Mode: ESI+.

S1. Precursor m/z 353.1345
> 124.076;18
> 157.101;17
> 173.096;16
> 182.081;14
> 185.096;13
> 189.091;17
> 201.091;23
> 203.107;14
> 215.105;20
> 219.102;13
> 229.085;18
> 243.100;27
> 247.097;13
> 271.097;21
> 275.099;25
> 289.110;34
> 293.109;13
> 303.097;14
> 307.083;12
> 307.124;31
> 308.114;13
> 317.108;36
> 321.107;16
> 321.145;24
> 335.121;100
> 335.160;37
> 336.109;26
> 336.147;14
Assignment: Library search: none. No confident formula. Mass differences fit NH3 to 336.109, CH4O to 321.107. Fragments with one fitting formula: 173.096 C12H13O+, 157.101 C12H13+, 124.076 C7H10NO+. Retention time: 3.3 min.

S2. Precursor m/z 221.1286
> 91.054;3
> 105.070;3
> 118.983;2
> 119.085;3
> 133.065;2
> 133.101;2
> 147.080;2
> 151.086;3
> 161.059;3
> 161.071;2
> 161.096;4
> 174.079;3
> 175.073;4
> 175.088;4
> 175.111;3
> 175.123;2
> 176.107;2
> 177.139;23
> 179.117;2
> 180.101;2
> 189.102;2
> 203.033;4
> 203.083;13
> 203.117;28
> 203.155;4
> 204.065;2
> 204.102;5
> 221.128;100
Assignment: C12H17N2O2+; most likely C12H16N2O2 as [M+H]+. No structure assigned. Retention time: 3.3 min.

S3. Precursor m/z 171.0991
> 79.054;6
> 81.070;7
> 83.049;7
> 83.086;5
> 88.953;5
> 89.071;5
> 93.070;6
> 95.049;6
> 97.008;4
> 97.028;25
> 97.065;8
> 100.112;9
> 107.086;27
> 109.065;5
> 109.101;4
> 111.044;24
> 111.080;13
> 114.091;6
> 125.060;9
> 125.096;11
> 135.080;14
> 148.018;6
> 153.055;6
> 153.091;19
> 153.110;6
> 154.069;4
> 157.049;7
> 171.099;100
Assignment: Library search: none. No confident formula. Fragments with one fitting formula: 125.060 C7H9O2+, 111.044 C6H7O2+, 97.028 C5H5O2+. Retention time: 3.3 min.

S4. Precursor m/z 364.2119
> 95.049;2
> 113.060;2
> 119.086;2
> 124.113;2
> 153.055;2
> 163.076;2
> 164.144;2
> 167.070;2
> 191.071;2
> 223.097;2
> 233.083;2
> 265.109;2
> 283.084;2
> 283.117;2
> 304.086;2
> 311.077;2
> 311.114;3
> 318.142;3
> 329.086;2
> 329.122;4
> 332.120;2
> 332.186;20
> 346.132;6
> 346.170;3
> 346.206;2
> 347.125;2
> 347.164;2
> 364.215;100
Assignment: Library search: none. Candidate ion formulas, none certain: C20H30NO5+ 0.34. Mass differences fit CH4O to 332.186. Fragments with one fitting formula: 124.113 C8H14N+, 113.060 C6H9O2+, 95.049 C6H7O+. Retention time: 3.3 min.

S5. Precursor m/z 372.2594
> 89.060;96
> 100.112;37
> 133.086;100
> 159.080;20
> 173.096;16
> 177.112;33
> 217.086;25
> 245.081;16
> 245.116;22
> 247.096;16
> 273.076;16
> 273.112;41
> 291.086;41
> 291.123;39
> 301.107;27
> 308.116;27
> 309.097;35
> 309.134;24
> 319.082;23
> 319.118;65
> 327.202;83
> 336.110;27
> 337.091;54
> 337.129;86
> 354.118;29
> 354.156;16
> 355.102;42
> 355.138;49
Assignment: Composition C16H38NO8+; not identified further. A better scan would help confirm this. Much of the strong signal is not assigned to this ion. Retention time: 3.3 min.

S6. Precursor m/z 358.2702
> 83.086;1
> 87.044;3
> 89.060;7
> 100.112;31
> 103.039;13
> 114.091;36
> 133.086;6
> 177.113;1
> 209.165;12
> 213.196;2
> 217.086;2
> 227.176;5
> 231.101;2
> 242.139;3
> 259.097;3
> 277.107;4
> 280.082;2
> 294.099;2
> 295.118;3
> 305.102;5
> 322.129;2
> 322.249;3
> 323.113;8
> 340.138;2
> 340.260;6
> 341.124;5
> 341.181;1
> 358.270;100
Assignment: Main product ions: 340.260 C18H34N3O3+, 227.176 C12H23N2O2+, 209.165 C12H21N2O+, 114.091 C6H12NO+, 103.039 C4H7O3+, 100.112 C6H14N+. [M+H]+ of C18H35N3O4; a weak lead is 6-[6-(6-aminohexanoylamino)hexanoylamino]hexanoic acid, NCCCCCC(=O)NCCCCCC(=O)NCCCCCC(=O)O or something close to it. Class: Fatty Acyls. Retention time: 3.3 min.
Chance of each structure for C18H35N3O4 [M+H]+: 6-[6-(6-aminohexanoylamino)hexanoylamino]hexanoic acid, NCCCCCC(=O)NCCCCCC(=O)NCCCCCC(=O)O 0.10 | none of these 0.90

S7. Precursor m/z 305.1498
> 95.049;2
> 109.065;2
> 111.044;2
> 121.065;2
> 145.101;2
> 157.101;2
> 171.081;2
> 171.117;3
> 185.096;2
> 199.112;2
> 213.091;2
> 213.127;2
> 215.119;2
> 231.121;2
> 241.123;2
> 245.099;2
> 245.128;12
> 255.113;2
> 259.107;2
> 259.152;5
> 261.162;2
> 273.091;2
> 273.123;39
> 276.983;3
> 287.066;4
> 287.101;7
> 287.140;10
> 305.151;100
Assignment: C16H21N2O4+; most likely C16H20N2O4 as [M+H]+. No structure assigned. Retention time: 3.4 min.
Chance of each structure for C16H20N2O4 [M+H]+: Tomaymycin, CC=C1CC2C(OC)Nc3cc(O)c(OC)cc3C(=O)N2C1 0.42 | none of these 0.58

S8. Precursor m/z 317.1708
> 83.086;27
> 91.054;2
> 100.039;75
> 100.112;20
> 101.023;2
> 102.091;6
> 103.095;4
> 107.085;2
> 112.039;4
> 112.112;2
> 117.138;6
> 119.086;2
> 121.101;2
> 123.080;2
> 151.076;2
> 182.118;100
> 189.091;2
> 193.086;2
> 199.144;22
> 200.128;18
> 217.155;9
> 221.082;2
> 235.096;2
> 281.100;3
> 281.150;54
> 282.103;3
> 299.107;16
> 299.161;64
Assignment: [M+H]+ of C14H24N2O6, probably O=C(O)CCC(=O)NCCCCCCNC(=O)CCC(=O)O. Class: Carboxylic acids and derivatives. Retention time: 3.4 min.
Chance of each structure for C14H24N2O6 [M+H]+: O=C(O)CCC(=O)NCCCCCCNC(=O)CCC(=O)O 0.71 | none of these 0.29

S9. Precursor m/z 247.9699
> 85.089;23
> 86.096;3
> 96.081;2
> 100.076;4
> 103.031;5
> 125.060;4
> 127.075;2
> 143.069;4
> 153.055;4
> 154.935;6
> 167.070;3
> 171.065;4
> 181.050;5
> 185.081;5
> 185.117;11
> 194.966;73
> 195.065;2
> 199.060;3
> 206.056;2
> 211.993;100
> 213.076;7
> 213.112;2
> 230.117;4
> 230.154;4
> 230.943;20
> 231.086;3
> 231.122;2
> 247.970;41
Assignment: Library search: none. No confident formula. Mass differences fit NH3 to 230.943, HCl to 211.993. Retention time: 3.4 min.

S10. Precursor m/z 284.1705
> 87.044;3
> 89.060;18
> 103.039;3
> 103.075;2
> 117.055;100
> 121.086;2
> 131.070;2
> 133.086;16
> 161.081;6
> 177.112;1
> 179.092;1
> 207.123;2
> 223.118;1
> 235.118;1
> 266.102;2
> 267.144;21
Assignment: [M+NH4]+ of C11H22O7; best candidate, uncertain: COC(=O)COCCOCCOCCOCCO. Class: Carboxylic acids and derivatives. Retention time: 3.4 min.
Chance of each structure for C11H22O7 [M+NH4]+: COC(=O)COCCOCCOCCOCCO 0.69 | none of these 0.31

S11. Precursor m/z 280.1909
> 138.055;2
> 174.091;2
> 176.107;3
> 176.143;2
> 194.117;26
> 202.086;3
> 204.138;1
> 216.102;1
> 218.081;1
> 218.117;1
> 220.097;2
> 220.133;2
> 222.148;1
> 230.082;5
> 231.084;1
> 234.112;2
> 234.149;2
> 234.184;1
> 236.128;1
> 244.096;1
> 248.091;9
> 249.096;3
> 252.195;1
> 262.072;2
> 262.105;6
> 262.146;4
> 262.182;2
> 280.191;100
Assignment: Peaks explained: 194.117 C11H16NO2+, 176.143 C12H18N+, 176.107 C11H14NO+, 138.055 C7H8NO2+. Best ion formula, uncertain: C16H26NO3+. Retention time: 3.4 min.

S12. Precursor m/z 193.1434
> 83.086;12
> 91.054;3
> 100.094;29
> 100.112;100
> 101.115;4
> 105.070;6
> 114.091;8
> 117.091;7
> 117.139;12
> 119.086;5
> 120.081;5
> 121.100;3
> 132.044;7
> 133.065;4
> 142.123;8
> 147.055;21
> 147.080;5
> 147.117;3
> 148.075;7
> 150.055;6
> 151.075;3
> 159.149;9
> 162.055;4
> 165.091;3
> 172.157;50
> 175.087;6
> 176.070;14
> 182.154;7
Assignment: Composition C9H21O4+; not identified further. A better scan would help confirm this. Much of the strong signal is not assigned to this ion. Retention time: 3.5 min.

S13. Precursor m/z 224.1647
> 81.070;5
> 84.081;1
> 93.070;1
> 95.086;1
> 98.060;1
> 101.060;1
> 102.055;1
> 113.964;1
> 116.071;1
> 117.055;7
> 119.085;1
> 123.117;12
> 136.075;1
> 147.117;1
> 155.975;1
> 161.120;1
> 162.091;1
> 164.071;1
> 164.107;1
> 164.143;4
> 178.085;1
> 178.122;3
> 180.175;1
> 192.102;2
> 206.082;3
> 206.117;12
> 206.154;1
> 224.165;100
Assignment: Best ion formula, uncertain: C13H22NO2+. Retention time: 3.5 min.

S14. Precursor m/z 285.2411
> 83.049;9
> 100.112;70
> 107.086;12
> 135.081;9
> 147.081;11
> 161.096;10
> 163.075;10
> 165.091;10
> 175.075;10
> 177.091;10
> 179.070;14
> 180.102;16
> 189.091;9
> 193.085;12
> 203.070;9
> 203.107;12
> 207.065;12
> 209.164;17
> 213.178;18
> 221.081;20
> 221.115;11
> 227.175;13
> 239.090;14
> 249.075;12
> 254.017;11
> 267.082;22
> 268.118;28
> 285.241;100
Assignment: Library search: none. No confident formula. Fragments with one fitting formula: 83.049 C5H7O+. Retention time: 3.5 min.

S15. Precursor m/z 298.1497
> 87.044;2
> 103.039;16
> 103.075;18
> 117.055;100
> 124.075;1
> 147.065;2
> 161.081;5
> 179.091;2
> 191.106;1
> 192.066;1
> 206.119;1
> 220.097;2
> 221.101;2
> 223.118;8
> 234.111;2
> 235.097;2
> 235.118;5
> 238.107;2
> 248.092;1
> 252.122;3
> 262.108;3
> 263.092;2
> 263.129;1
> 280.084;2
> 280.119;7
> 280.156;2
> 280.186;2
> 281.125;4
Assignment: [M+NH4]+ of C11H20O8; best candidate, uncertain: COC(=O)COCCOCCOCCOCC(=O)O. Class: Carboxylic acids and derivatives. Retention time: 3.5 min.
Chance of each structure for C11H20O8 [M+NH4]+: COC(=O)COCCOCCOCCOCC(=O)O 0.56 | none of these 0.44

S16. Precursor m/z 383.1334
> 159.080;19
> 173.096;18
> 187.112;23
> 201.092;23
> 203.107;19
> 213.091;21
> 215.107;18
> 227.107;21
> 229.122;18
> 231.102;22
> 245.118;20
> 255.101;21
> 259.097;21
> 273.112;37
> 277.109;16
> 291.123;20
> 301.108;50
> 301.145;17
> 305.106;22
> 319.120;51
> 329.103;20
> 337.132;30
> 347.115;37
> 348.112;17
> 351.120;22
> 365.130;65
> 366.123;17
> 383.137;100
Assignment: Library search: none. No confident formula. Mass differences fit 3 H2O to 329.103. Fragments with one fitting formula: 173.096 C12H13O+. Retention time: 3.5 min.

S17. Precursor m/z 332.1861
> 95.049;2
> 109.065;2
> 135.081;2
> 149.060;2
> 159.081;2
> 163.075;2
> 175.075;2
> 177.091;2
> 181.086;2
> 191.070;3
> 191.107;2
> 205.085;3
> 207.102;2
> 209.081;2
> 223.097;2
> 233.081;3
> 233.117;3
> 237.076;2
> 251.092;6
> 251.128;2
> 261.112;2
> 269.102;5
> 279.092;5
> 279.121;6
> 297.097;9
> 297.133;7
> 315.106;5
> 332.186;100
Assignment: Best ion formula, uncertain: C19H26NO4+. Possibly formed in the source. Retention time: 3.5 min.

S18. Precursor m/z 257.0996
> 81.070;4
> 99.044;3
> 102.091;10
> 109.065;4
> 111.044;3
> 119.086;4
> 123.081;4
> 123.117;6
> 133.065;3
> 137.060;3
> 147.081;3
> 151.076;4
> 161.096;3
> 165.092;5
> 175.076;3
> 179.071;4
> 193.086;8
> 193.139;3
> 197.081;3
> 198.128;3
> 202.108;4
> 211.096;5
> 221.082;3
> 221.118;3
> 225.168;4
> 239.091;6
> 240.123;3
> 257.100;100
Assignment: C10H18NaO6+; most likely C10H18O6 as [M+Na]+. No structure assigned. This ion alone may not settle the call. Retention time: 3.5 min.

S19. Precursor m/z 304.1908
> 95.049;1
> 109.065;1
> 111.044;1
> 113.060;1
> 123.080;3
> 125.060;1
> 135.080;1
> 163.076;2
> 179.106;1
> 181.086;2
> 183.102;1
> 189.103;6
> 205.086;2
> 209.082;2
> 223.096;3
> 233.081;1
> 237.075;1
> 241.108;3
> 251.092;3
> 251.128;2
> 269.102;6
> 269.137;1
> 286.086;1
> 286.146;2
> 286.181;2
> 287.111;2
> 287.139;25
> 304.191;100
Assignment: Peaks explained: 286.181 C18H24NO2+, 205.086 C12H13O3+, 181.086 C10H13O3+, 163.076 C10H11O2+, 125.060 C7H9O2+, 109.065 C7H9O+. Best ion formula, uncertain: C18H26NO3+. Retention time: 3.5 min.

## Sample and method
Source given for the study: environmental samples
Instrument: Q Exactive
Study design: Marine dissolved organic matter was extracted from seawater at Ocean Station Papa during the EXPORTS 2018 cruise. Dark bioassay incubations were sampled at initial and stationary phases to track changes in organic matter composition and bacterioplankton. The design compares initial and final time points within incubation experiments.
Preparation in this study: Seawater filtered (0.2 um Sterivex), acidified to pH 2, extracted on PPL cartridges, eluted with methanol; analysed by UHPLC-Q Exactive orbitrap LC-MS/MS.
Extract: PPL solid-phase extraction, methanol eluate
Setting: dark incubation experiment
Material: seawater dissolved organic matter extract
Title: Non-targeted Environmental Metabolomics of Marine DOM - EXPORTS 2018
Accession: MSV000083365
